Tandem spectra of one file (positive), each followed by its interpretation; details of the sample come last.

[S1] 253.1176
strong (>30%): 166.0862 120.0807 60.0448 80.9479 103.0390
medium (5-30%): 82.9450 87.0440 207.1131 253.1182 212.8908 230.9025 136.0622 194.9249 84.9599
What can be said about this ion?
Precursor loses CH2O2 to 207.1131. Likely Ser-phe, NC(CO)C(=O)NC(Cc1ccccc1)C(=O)O or a close isomer (C12H16N2O4, [M+H]+). Class: Carboxylic acids and derivatives. (p = 0.75). It comes off at 50 s.
Candidates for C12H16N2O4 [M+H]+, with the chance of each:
- 0.75 Ser-phe, NC(CO)C(=O)NC(Cc1ccccc1)C(=O)O
- 0.25 none of these

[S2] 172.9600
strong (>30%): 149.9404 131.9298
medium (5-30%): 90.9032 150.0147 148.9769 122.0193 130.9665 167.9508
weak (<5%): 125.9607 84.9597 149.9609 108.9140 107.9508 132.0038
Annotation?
Likely inorganic or metal-containing ion. (p = 0.80). It comes off at 51 s.

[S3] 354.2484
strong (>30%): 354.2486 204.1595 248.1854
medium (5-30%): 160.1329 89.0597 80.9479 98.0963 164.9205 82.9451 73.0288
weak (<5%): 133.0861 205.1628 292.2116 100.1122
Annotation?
Main product ions: 248.1854 C12H26NO4+, 204.1595 C10H22NO3+. Ion formula probably C16H36NO7+. (p = 0.51). It comes off at 51 s.

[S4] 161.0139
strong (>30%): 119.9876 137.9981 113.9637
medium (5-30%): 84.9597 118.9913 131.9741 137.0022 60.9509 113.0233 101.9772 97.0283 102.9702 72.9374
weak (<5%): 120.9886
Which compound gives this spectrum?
Low-mass fragments fit 113.0233 C5H5O3+, 97.0283 C5H5O2+. No formula scored well. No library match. It comes off at 52 s.

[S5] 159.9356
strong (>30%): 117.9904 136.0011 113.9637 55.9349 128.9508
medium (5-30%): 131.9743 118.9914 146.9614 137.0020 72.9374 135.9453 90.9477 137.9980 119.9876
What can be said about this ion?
Likely inorganic or metal-containing ion. (p = 0.80). It comes off at 52 s.

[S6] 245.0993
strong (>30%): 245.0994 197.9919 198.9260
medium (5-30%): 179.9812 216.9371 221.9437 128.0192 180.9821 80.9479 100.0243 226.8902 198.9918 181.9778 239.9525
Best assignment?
Ion formula C9H18NaO6+; adduct and structure open. This ion alone may not settle the call. Some main peaks are unassigned, so the spectrum may be mixed. It comes off at 52 s.

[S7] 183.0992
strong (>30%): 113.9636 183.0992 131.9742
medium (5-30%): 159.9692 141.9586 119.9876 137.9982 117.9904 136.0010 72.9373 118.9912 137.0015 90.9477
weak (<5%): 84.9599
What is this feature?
Ion formula probably C6H11N6O+. This scan alone may not settle the call. Some main peaks are unassigned, so the spectrum may be mixed. It comes off at 53 s.

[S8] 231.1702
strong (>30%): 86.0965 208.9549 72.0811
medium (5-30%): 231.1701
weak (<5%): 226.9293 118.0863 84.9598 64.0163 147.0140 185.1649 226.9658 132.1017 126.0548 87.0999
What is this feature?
Fragment formulas: 118.0863 C5H12NO2+, 86.0965 C5H12N+, 72.0811 C4H10N+. [M+H]+ of C11H22N2O3; a weak lead is ValylIsoleucine, CCC(C)C(NC(=O)C(N)C(C)C)C(=O)O or something close to it. (p = 0.52). It comes off at 54 s.

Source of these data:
Source given for the study: environmental samples
MS platform: Q Exactive
Preparation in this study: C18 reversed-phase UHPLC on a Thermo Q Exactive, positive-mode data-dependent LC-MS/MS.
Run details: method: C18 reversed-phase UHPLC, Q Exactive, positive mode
Project: EMP 500 Metabolomics
